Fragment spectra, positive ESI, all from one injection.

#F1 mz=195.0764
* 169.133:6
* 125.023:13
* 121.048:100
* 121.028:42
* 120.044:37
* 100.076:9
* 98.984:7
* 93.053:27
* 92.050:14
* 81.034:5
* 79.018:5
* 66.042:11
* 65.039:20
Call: Fragments with one fitting formula: 100.076 C5H10NO+, 92.050 C6H6N+, 81.034 C5H5O+, 65.039 C5H5+. RT = 7.4 min

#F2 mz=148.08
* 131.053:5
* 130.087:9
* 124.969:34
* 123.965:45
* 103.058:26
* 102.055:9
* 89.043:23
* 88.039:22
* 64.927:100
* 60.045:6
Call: Best ion formula, uncertain: C5H11N2O3+. The selected precursor is its M+1 isotope peak. RT = 7.4 min

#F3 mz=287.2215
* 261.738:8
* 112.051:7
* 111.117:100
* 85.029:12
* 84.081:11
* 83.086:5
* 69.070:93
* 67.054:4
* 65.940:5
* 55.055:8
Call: Fragments with one fitting formula: 111.117 C8H15+, 85.029 C4H5O2+, 84.081 C5H10N+, 69.070 C5H9+, 55.055 C4H7+. RT = 7.4 min

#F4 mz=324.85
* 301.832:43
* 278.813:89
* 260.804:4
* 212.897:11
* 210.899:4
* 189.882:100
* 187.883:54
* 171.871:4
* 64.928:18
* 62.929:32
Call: Likely inorganic or metal-containing ion. RT = 7.4 min

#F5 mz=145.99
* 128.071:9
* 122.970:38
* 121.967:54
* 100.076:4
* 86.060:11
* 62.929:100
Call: Likely inorganic or metal-containing ion. RT = 7.4 min

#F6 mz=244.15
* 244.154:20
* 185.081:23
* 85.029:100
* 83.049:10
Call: Unknown. RT = 7.4 min

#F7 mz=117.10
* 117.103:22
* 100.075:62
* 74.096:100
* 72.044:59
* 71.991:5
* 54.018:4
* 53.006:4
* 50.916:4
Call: Fragments with one fitting formula: 100.075 C5H10NO+. RT = 7.4 min

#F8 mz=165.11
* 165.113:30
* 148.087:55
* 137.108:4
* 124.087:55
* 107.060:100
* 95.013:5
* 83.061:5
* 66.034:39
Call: No annotation. RT = 7.4 min

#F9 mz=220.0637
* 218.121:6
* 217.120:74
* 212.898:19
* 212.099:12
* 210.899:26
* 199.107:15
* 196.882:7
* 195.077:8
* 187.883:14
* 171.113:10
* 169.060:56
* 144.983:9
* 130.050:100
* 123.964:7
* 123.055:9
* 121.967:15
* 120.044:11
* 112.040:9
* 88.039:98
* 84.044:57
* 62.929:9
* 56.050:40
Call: Fragments with one fitting formula: 130.050 C5H8NO3+, 112.040 C5H6NO2+, 88.039 C3H6NO2+, 84.044 C4H6NO+, 56.050 C3H6N+. Commonly read as 84.044 (glutamate or glutamine fragment), though other structures fit. RT = 7.4 min

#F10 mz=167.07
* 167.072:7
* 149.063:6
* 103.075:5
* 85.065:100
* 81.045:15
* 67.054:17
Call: Fragments with one fitting formula: 85.065 C5H9O+, 67.054 C5H7+. RT = 7.5 min

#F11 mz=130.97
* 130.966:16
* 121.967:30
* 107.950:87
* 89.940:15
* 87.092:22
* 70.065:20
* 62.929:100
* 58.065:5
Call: Likely inorganic or metal-containing ion. RT = 7.5 min

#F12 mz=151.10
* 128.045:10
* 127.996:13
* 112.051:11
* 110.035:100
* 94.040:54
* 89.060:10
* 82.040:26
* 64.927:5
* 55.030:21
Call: Fragments with one fitting formula: 55.030 C2H3N2+. RT = 7.5 min

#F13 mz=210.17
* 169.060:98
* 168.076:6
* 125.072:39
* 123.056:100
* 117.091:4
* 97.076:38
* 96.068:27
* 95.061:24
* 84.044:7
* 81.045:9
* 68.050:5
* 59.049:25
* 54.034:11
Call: Fragments with one fitting formula: 97.076 C5H9N2+, 95.061 C5H7N2+, 81.045 C4H5N2+. RT = 7.5 min

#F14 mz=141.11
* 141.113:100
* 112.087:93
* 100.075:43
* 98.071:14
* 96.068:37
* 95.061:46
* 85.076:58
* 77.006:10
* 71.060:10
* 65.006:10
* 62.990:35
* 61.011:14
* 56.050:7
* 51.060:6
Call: Unassigned. RT = 7.5 min

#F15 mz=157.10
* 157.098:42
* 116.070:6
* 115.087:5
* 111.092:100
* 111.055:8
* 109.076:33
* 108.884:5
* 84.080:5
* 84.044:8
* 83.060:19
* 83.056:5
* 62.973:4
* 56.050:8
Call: Unassigned. RT = 7.5 min

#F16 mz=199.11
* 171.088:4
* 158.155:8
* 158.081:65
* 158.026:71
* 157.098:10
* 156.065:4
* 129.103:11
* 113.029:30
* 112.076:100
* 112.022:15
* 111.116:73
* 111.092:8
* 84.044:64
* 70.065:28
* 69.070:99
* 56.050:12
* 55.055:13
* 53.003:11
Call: Fragments with one fitting formula: 69.070 C5H9+, 55.055 C4H7+. RT = 7.5 min

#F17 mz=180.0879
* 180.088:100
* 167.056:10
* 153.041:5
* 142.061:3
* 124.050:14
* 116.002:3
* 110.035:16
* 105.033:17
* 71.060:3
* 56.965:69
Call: Fragments with one fitting formula: 110.035 C4H4N3O+, 105.033 C7H5O+. Commonly read as 105.033 (benzoyl), though other structures fit. RT = 7.5 min

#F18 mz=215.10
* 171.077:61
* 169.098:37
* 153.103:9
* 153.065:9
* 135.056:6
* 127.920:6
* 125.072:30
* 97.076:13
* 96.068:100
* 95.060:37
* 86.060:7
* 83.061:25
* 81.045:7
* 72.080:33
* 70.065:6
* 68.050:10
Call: Fragments with one fitting formula: 171.077 C7H11N2O3+, 86.060 C4H8NO+, 72.080 C4H10N+, 70.065 C4H8N+. RT = 7.5 min

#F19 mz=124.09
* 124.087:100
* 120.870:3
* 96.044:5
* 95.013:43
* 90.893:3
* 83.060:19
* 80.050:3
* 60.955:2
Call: No confident match or formula. RT = 7.5 min

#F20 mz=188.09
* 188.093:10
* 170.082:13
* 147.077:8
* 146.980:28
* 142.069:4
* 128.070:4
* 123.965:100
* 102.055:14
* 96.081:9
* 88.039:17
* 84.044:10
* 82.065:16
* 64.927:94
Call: Fragments with one fitting formula: 147.077 C5H11N2O3+, 102.055 C4H8NO2+, 96.081 C6H10N+, 88.039 C3H6NO2+, 84.044 C4H6NO+, 82.065 C5H8N+. RT = 7.5 min

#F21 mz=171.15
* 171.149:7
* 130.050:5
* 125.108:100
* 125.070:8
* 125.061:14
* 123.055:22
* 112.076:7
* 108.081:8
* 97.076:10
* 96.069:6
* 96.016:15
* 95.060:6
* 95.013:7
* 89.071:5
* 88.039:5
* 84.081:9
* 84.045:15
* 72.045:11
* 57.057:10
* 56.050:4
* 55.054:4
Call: Fragments with one fitting formula: 125.108 C7H13N2+, 112.076 C6H10NO+, 97.076 C5H9N2+, 84.081 C5H10N+, 84.045 C4H6NO+, 72.045 C3H6NO+. RT = 7.5 min

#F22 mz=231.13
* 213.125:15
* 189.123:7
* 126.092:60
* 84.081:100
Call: Unassigned. RT = 7.5 min

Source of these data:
Sample origin: Homo sapiens
Instrument: Q Exactive
Preparation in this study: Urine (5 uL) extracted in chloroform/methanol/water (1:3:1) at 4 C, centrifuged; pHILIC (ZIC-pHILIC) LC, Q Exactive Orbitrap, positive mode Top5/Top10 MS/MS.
Sample: smoking: ExSmoker; clinical group: resistant hypertension patients; material: urine; method: pHILIC, Q Exactive, positive mode MS/MS; extract: chloroform/methanol/water (1:3:1)
Title: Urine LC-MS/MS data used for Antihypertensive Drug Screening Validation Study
